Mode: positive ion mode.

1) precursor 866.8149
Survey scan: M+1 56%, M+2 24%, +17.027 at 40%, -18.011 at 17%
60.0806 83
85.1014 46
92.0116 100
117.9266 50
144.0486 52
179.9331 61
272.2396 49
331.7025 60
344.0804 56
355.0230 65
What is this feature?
Tentative composition C54H108NO6+. tR 1627 s. Collision energy 30.

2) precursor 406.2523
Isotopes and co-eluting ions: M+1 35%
92.0107 2
108.8876 1
119.0855 2 C9H11+
143.8276 1
196.1118 2 C14H14N+
344.2152 1
391.2270 1 C29H29N+•
406.2514 100 C30H32N+ (precursor)
What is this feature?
[M+H]+ of C30H31N; best candidate, uncertain: diAMS, CC(C)(c1ccccc1)c1ccc(Nc2ccc(C(C)(C)c3ccccc3)cc2)cc1. Likely class: Benzene and substituted derivatives. tR 1624 s. Collision energy 30.
Structure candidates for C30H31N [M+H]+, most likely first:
0.66 diAMS, CC(C)(c1ccccc1)c1ccc(Nc2ccc(C(C)(C)c3ccccc3)cc2)cc1
0.34 other

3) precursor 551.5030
57.0337 36 C3H5O+
57.0700 100 C4H9+
60.0887 33
69.0699 20 C5H9+
71.0854 71 C5H11+
74.1043 24
75.1103 14
80.9667 10
81.0698 23 C6H9+
83.0853 26 C6H11+
85.1011 54 C6H13+
95.0852 28 C7H11+
97.1012 19 C7H13+
109.1006 13 C8H13+
120.9767 11
228.2041 11
266.8215 11
551.5029 46 C35H67O4+ (precursor)
Identity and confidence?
Tentative composition C35H67O4+. The spectrum may be mixed. tR 1619 s. Collision energy 30.

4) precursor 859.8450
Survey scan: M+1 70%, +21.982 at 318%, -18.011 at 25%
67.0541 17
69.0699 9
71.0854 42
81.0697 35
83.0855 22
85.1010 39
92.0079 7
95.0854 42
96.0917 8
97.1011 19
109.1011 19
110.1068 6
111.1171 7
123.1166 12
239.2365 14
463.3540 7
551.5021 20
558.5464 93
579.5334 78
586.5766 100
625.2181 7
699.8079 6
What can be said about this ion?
Low-mass fragments fit 123.1166 C9H15+, 111.1171 C8H15+, 109.1011 C8H13+, 97.1011 C7H13+, 95.0854 C7H11+, 85.1010 C6H13+, 83.0855 C6H11+, 81.0697 C6H9+, 71.0854 C5H11+, 69.0699 C5H9+, 67.0541 C5H7+. tR 1623 s. Collision energy 30.

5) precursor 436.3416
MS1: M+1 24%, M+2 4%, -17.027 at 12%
57.0700 11 C4H9+
71.0853 16 C5H11+
149.0229 100 C8H5O3+
167.0333 13 C8H7O4+
Best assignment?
Ion C26H46NO4+, likely [M+NH4]+ of C26H42O4; structure open. Likely class: Benzene and substituted derivatives. tR 1622 s. Collision energy 30.
Structure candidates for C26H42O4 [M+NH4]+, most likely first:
0.11 Dinonyl phthalate, CCCCCCCCCOC(=O)c1ccccc1C(=O)OCCCCCCCCC
0.05 Octyl decyl phthalate, CCCCCCCCCCOC(=O)c1ccccc1C(=O)OCCCCCCCC
0.04 1-O-heptyl 2-O-undecyl benzene-1,2-dicarboxylate, CCCCCCCCCCCOC(=O)c1ccccc1C(=O)OCCCCCCC
0.03 bis(2-ethylheptyl) benzene-1,2-dicarboxylate, CCCCCC(CC)COC(=O)c1ccccc1C(=O)OCC(CC)CCCCC
0.77 other

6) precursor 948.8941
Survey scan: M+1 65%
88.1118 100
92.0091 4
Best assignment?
Tentative composition C60H118NO6+. tR 1628 s. Collision energy 30.

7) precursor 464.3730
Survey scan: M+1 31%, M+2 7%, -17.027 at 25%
74.0964 100 C4H12N+
What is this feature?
Tentative composition C28H50NO4+. tR 1619 s. Collision energy 30.

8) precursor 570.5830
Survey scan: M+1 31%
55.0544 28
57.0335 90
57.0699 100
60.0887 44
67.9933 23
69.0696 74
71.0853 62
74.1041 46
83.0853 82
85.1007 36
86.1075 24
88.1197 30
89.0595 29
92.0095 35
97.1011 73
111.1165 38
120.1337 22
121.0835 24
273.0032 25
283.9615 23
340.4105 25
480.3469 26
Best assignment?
Low-mass fragments fit 111.1165 C8H15+, 97.1011 C7H13+, 89.0595 C4H9O2+, 85.1007 C6H13+, 83.0853 C6H11+, 71.0853 C5H11+, 69.0696 C5H9+, 57.0699 C4H9+, 57.0335 C3H5O+, 55.0544 C4H7+. Possible markers: 89.0595 (polyethylene glycol unit). Candidate ion formulas, none certain: C36H76NO3+ 0.32. tR 1627 s. Collision energy 30.

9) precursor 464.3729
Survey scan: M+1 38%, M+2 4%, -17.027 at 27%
74.0964 100 C4H12N+
What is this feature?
Tentative composition C28H50NO4+. tR 1626 s. Collision energy 30.

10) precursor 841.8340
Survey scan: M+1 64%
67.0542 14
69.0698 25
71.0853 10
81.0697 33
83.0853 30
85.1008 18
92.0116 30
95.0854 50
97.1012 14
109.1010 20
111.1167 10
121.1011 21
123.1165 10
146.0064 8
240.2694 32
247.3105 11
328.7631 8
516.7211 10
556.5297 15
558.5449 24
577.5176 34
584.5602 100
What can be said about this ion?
Low-mass fragments fit 123.1165 C9H15+, 121.1011 C9H13+, 111.1167 C8H15+, 109.1010 C8H13+, 97.1012 C7H13+, 95.0854 C7H11+, 85.1008 C6H13+, 83.0853 C6H11+, 81.0697 C6H9+, 71.0853 C5H11+, 69.0698 C5H9+, 67.0542 C5H7+. tR 1620 s. Collision energy 30.

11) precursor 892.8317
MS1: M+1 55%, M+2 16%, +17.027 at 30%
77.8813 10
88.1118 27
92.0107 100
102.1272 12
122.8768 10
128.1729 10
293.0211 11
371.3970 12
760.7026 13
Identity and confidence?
Tentative composition C56H110NO6+. tR 1618 s. Collision energy 30.

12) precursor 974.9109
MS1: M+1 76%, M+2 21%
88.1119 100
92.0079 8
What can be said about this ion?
Tentative composition C62H120NO6+. Likely class: Glycerolipids. tR 1619 s. Collision energy 30.

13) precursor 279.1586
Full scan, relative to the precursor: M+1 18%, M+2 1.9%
57.0700 6 C4H9+
71.0853 6 C5H11+
149.0231 100 C8H5O3+
167.0336 4 C8H7O4+
Best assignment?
[M+H]+ of C16H22O4; best candidate, uncertain: MEHP, CCCCC(CC)COC(=O)c1ccccc1C(=O)O. Likely class: Benzene and substituted derivatives. tR 1624 s. Collision energy 30.
Structure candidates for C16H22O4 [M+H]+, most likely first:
0.67 MEHP, CCCCC(CC)COC(=O)c1ccccc1C(=O)O
0.04 Octyl hydrogen phthalate, CCCCCCCCOC(=O)c1ccccc1C(=O)O
0.29 other

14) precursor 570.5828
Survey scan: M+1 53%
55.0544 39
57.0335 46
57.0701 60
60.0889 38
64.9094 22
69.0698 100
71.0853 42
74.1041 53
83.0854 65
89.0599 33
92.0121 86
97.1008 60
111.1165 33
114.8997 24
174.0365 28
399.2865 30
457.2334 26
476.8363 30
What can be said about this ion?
Low-mass fragments fit 111.1165 C8H15+, 97.1008 C7H13+, 89.0599 C4H9O2+, 83.0854 C6H11+, 71.0853 C5H11+, 69.0698 C5H9+, 57.0701 C4H9+, 57.0335 C3H5O+, 55.0544 C4H7+. Possible markers: 89.0599 (polyethylene glycol unit). tR 1620 s. Collision energy 30.

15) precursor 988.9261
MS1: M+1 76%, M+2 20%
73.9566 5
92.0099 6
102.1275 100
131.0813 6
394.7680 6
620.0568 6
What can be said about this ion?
Tentative composition C63H122NO6+. Likely class: Glycerolipids. tR 1621 s. Collision energy 30.

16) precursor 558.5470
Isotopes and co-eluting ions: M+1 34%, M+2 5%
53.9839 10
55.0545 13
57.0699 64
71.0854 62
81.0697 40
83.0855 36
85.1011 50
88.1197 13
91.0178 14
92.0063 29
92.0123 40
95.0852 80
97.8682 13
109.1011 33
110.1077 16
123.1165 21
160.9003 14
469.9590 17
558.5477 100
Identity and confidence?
Low-mass fragments fit 123.1165 C9H15+, 109.1011 C8H13+, 95.0852 C7H11+, 85.1011 C6H13+, 83.0855 C6H11+, 81.0697 C6H9+, 71.0854 C5H11+, 57.0699 C4H9+, 55.0545 C4H7+. Candidate ion formulas, none certain: C34H72NO4+ 0.45. tR 1618 s. Collision energy 30.

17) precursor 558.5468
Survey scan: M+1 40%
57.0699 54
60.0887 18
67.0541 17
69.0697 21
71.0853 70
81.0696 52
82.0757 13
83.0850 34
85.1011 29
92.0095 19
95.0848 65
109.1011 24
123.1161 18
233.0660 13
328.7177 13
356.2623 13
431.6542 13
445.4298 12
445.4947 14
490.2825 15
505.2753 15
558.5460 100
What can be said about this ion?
Low-mass fragments fit 123.1161 C9H15+, 109.1011 C8H13+, 95.0848 C7H11+, 85.1011 C6H13+, 83.0850 C6H11+, 81.0696 C6H9+, 71.0853 C5H11+, 69.0697 C5H9+, 67.0541 C5H7+, 57.0699 C4H9+. Candidate ion formulas, none certain: C34H72NO4+ 0.37. tR 1626 s. Collision energy 30.

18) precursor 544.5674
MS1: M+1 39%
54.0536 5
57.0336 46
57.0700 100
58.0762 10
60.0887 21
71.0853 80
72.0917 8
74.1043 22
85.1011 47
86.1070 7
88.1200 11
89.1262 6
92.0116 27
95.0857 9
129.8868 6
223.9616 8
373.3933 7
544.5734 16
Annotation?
Low-mass fragments fit 95.0857 C7H11+, 85.1011 C6H13+, 71.0853 C5H11+, 57.0700 C4H9+, 57.0336 C3H5O+. tR 1627 s. Collision energy 30.

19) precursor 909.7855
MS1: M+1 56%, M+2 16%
69.0699 12 C5H9+
81.0696 10 C6H9+
83.0852 18 C6H11+
92.0095 43
95.0854 22 C7H11+
97.1011 10 C7H13+
102.1276 10
109.1009 10 C8H13+
111.1177 10
135.1167 10 C10H15+
376.2701 9
387.7914 10
484.5280 11
603.5312 11
605.5469 29
625.5090 15
627.5259 19
637.7028 9
909.7869 100 C57H106NaO6+ (precursor)
Which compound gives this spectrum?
Tentative composition C57H106NaO6+. tR 1619 s. Collision energy 30.

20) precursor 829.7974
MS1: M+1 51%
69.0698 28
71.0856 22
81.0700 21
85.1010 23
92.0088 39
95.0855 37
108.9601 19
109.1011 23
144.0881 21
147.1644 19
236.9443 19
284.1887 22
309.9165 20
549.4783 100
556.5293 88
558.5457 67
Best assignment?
Low-mass fragments fit 109.1011 C8H13+, 95.0855 C7H11+, 85.1010 C6H13+, 81.0700 C6H9+, 71.0856 C5H11+, 69.0698 C5H9+. tR 1624 s. Collision energy 30.

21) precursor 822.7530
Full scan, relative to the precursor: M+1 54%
57.0335 13 C3H5O+
57.0700 55 C4H9+
67.0540 7 C5H7+
69.0698 19 C5H9+
71.0853 51 C5H11+
81.0697 25 C6H9+
83.0854 28 C6H11+
85.1011 39 C6H13+
92.0091 10
95.0852 32 C7H11+
97.1010 20 C7H13+
109.1011 23 C8H13+
111.1168 10 C8H15+
121.1010 8 C9H13+
123.1167 11 C9H15+
135.1155 6 C10H15+
239.2365 12 C16H31O+
312.6694 6
549.4821 100
550.4844 7
551.5017 57 C35H67O4+
577.5192 8 C37H69O4+
Identity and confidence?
The ion is C51H100NO6+. Likely class: Glycerolipids. tR 1625 s. Collision energy 30.

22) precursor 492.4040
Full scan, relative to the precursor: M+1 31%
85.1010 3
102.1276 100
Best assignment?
Tentative composition C30H54NO4+. tR 1623 s. Collision energy 30.

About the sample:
Organism: Mus musculus
MS platform: Thermo Q Exactive Orbitrap
Material: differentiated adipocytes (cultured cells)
Strain: 3T3-L1
Time: 96 h
Treatment: iso-FA 16:0[D7] tracer
Cobalamin: 500 nM
Dose: 100 uM
Genotype: Bckdha knockout
Study: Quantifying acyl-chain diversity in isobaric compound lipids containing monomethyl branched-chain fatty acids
